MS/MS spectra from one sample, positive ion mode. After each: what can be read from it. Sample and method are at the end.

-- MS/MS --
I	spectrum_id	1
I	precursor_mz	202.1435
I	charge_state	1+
202.1443  14 <C10H20NO3+ precursor>
185.1366  5
184.9692  13
184.1332  100 <C10H18NO2+ loss of H2O>
178.9753  5
175.0278  5
156.1747  7
132.9693  6
95.0491  7 <C6H7O+>
84.9598  10
Best ion formula, uncertain: C10H20NO3+. Confidence 0.88. Elutes at 12 s.

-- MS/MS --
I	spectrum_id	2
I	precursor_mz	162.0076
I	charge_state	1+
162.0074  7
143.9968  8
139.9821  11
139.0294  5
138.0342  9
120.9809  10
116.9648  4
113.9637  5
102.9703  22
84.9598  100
Likely metal adduct ion. Confidence 0.64. Elutes at 12 s.

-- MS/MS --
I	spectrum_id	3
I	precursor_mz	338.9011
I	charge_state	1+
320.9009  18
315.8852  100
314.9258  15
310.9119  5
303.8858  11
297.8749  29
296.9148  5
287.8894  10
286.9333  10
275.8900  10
Likely inorganic or metal-containing ion. Confidence 0.80. Elutes at 12 s.

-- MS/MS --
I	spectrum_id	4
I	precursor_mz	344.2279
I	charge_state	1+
163.0601  40 <C6H11O5+>
145.0495  61 <C6H9O4+>
133.0861  17
127.0389  47 <C6H7O3+>
97.0284  33 <C5H5O2+>
91.0389  70 <C3H7O3+>
89.0597  24 <C4H9O2+>
85.0285  100 <C4H5O2+>
73.0286  14 <C3H5O2+>
61.0288  28 <C2H5O2+>
C14H34NO8+; most likely C14H30O8 as [M+NH4]+. No structure assigned. Confidence 0.86. Elutes at 14 s.

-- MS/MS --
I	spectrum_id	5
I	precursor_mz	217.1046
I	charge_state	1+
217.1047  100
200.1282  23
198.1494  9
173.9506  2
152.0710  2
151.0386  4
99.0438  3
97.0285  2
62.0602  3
Likely inorganic or metal-containing ion. This scan alone may not settle the call. Confidence 0.78. Elutes at 14 s.

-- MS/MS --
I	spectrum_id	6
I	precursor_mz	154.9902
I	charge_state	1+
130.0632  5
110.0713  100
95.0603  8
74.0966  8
Likely inorganic or metal-containing ion. This scan alone may not settle the call. Confidence 0.78. Elutes at 15 s.

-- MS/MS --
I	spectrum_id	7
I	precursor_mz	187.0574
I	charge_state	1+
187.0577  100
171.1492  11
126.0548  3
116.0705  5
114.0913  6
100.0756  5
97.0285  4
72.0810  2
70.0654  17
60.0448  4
Not annotated. Elutes at 17 s.

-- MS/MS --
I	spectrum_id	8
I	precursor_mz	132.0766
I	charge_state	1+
132.0767  57 <C4H10N3O2+ precursor>
115.0947  4
114.0913  24
90.0549  100 <C3H8NO2+ loss of CH2N2>
87.0553  3
86.0965  32
72.0810  12
72.0446  3
[M+H]+ of C4H9N3O2, probably Creatine, CN(CC(=O)O)C(=N)N. Class: Carboxylic acids and derivatives. Confidence 0.77. Elutes at 17 s.
Chance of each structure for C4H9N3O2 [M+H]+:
Creatine, CN(CC(=O)O)C(=N)N 77%
other 23%

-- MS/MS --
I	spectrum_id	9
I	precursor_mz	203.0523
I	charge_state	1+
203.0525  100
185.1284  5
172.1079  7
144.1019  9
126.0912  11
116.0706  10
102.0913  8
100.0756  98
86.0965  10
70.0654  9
Not annotated. Elutes at 17 s.

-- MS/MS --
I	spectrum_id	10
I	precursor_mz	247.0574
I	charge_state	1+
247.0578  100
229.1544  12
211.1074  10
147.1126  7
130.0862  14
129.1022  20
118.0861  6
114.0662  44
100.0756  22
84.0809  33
By mass alone: 130.0862 C6H12NO2+, 118.0861 C5H12NO2+, 114.0662 C4H8N3O+, 100.0756 C5H10NO+, 84.0809 C5H10N+. Often a marker: 84.0809 (lysine or pipecolate immonium); isomers are possible. Elutes at 18 s.

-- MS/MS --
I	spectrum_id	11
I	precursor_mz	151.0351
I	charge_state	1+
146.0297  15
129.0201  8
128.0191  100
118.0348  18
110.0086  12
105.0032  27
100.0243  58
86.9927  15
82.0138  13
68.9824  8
Reads as magnesium adduct ion (MgC5H7N2O2+). Confidence 0.79. Elutes at 18 s.

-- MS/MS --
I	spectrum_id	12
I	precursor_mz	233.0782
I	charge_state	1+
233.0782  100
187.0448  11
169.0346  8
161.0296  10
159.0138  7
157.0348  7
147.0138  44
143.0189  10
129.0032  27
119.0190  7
Best ion formula, uncertain: C11H14NaO4+. This ion alone may not settle the call. Elutes at 19 s.

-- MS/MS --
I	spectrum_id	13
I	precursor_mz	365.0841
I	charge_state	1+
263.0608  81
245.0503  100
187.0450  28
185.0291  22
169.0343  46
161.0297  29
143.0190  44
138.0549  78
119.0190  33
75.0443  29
By mass alone: 138.0549 C7H8NO2+, 75.0443 C3H7O2+. Elutes at 19 s.

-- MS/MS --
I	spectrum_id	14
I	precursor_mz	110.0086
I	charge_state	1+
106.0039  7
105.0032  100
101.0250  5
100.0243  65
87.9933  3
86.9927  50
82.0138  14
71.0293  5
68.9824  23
Reads as magnesium adduct ion (MgC3H4NO2+). Confidence 0.96. Elutes at 19 s.

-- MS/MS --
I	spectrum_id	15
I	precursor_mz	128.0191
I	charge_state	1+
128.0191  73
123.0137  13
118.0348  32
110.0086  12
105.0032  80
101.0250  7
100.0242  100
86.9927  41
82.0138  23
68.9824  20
Reads as magnesium adduct ion (MgC3H6NO3+). Confidence 0.73. Elutes at 19 s.

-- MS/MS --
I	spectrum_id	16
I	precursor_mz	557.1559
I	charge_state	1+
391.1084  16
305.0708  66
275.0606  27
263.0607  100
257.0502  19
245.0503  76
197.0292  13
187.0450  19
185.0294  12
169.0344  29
Ranked ion formulas (unconfirmed): C18H29N4O16+ (97% of fragment height). Elutes at 20 s.

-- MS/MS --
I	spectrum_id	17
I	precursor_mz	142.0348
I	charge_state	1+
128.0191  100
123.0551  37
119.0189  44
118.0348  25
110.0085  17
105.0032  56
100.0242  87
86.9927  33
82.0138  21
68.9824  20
Mass differences fit CH4O to 110.0085, C2H2O to 100.0242, C2H4O2 to 82.0138. Elutes at 20 s.

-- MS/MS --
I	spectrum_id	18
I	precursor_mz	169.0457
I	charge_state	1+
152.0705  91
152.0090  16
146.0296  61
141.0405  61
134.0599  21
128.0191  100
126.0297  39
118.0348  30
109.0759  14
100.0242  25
Unknown. Elutes at 21 s.

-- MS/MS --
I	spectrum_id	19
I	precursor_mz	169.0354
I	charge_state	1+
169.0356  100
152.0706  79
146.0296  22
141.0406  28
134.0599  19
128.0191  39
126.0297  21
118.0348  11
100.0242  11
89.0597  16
The ion is C5H5N4O3+. This scan alone may not settle the call. Much of the strong signal is not assigned to this ion. Elutes at 22 s.

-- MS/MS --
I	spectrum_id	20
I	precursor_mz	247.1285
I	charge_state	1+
247.1313  41 <C10H19N2O5+ precursor>
229.1545  55
211.1077  27 <C10H15N2O3+ loss of 2 H2O>
147.1127  23 <C6H15N2O2+>
147.0501  15
130.0862  40 <C6H12NO2+>
129.1021  47 <C6H13N2O+>
114.0662  58
100.0756  81 <C5H10NO+>
84.0808  100 <C5H10N+>
C10H19N2O5+; most likely C10H18N2O5 as [M+H]+. No structure assigned. Confidence 0.81. Elutes at 22 s.
Chance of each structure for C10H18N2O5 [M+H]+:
6-amino-2-(3-carboxypropanoylamino)hexanoic acid, NCCCCC(NC(=O)CCC(=O)O)C(=O)O 38%
other 62%

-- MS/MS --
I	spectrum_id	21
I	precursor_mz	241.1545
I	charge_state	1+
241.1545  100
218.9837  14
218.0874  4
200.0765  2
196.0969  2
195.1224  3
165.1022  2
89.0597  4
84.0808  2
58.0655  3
Best ion formula, uncertain: C12H21N2O3+. Elutes at 23 s.

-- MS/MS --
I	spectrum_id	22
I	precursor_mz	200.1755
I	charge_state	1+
191.0396  29
177.0604  31
173.0293  41
159.0501  33
157.1335  44 <C8H17N2O+ loss of C2H5N>
143.1178  20 <C7H15N2O+ loss of C3H7N>
114.0913  23 <C6H12NO+ loss of C4H10N2>
112.0756  100 <C6H10NO+ loss of C4H12N2>
89.1073  21 <C4H13N2+>
70.0654  97 <C4H8N+>
Best ion formula, uncertain: C10H22N3O+. Confidence 0.69. Elutes at 23 s.

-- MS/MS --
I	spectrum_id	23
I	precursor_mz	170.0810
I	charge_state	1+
170.0811  19 <C8H12NO3+ precursor>
152.0706  100 <C8H10NO2+ loss of H2O>
146.0297  13
134.0599  27 <C8H8NO+ loss of 2 H2O>
128.0192  26
118.0348  8
113.0358  15
104.0306  18
100.0242  9
96.0418  11
Tentatively pyridoxine, Cc1ncc(CO)c(CO)c1O (C8H11NO3, [M+H]+). Confidence 0.58. Elutes at 23 s.
Chance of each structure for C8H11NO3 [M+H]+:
pyridoxine, Cc1ncc(CO)c(CO)c1O 58%
other 42%

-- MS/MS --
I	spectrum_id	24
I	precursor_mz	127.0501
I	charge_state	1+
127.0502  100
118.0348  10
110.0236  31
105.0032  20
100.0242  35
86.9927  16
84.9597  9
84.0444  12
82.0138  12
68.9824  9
The ion is C5H7N2O2+. This scan alone may not settle the call. Elutes at 23 s.

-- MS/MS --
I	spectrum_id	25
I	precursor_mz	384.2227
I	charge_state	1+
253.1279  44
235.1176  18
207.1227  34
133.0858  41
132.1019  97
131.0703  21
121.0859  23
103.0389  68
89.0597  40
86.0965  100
Ranked ion formulas (unconfirmed): C16H34NO9+ (96% of fragment height). If C16H34NO9+: peaks explained: 253.1279 C10H21O7+, 235.1176 C10H19O6+, 207.1227 C9H19O5+, 131.0703 C6H11O3+, 103.0389 C4H7O3+, 89.0597 C4H9O2+. Elutes at 24 s.

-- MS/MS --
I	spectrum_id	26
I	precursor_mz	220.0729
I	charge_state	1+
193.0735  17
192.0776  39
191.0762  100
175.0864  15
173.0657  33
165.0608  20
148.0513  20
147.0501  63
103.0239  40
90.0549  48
By mass alone: 90.0549 C3H8NO2+. Elutes at 24 s.

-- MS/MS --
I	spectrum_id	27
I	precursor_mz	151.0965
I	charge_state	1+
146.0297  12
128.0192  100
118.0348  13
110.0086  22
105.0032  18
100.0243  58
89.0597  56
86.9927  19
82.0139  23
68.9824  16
The ion is C6H15O4+. Much of the strong signal is not assigned to this ion. Elutes at 24 s.

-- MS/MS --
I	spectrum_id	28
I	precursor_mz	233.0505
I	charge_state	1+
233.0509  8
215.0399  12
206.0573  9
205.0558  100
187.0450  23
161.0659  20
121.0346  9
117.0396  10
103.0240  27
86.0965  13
Mass differences fit H2O to 215.0399, CO to 205.0558, CH2O2 to 187.0450. Elutes at 25 s.

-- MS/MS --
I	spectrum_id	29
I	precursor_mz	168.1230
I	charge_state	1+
151.0966  33 <C6H15O4+ loss of NH3>
149.1073  12
146.0298  12
133.0858  9
128.0191  23
121.0841  14
118.0348  9
100.0242  14
96.0417  12
89.0597  100 <C4H9O2+ loss of C2H9NO2>
Tentatively Triethylene glycol, OCCOCCOCCO (C6H14O4, [M+NH4]+). Confidence 0.67. Elutes at 25 s.
Chance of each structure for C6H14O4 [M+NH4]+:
Triethylene glycol, OCCOCCOCCO 67%
1-[1-(1-hydroxyethoxy)ethoxy]ethanol, CC(O)OC(C)OC(C)O 4%
other 29%

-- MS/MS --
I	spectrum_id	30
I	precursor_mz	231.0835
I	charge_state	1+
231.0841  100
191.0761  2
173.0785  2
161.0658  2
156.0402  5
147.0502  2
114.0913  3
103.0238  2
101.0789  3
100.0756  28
Best ion formula, uncertain: C8H16NaO6+. This ion alone may not settle the call. Elutes at 25 s.

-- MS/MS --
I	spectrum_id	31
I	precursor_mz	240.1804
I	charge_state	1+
218.0874  7
200.0763  6
195.1227  100 <C8H19O5+ loss of C2H7N>
177.1126  7 <C8H17O4+ loss of C2H9NO>
151.0965  7 <C6H15O4+ from *OCCOCCOCCO>
133.0859  40
128.0455  6
107.0702  6 <C4H11O3+ from *OCCOCCO>
107.0491  9 <C7H7O+>
89.0597  77 <C4H9O2+>
[M+NH4]+ of C10H22O5, probably 3,6,9,12-Tetraoxatetradecan-1-ol, CCOCCOCCOCCOCCO. Confidence 0.71. Elutes at 25 s.
Chance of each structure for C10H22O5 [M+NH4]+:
3,6,9,12-Tetraoxatetradecan-1-ol, CCOCCOCCOCCOCCO 71%
other 29%

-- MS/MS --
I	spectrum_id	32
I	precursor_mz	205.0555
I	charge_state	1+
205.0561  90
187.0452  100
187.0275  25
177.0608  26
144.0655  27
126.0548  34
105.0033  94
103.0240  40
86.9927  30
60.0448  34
Mass differences fit H2O to 187.0452, CO to 177.0608. Elutes at 26 s.

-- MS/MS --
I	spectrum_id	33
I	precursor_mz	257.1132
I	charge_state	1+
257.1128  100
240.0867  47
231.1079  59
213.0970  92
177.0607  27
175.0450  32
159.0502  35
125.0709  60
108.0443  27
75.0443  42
C11H17N2O5+; most likely C11H16N2O5 as [M+H]+. No structure assigned. Elutes at 26 s.

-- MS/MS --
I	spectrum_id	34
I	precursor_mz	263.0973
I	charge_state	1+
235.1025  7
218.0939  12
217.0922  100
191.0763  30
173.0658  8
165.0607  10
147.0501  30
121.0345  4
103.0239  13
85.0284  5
Mass differences fit CH2O2 to 217.0922. Elutes at 26 s.

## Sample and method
Sample origin: Homo sapiens
Mass spectrometer: Q Exactive
Study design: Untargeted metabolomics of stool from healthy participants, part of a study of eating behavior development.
This injection: material: stool; clinical group: healthy; method: C18 RP-UHPLC, Q Exactive, positive mode; extract: ethanol-water (9:1)
Project: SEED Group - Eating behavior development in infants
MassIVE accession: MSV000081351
